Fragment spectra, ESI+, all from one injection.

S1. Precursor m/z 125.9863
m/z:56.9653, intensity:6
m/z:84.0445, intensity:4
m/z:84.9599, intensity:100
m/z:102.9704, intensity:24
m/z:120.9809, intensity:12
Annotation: Probably not a sample metabolite as such: calcium adduct ion, CaC3H4NO2+. It comes off at 446 s.

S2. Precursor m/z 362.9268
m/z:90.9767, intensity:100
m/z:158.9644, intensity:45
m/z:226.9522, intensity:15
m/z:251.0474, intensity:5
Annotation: Probably not a sample metabolite as such: salt cluster ion, C5H5O10Na6+. It comes off at 449 s.

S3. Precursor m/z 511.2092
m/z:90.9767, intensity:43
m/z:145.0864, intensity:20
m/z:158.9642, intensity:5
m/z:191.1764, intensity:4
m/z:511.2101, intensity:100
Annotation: Best ion formula, uncertain: C30H32NaO6+. This scan alone may not settle the call. It comes off at 446 s.
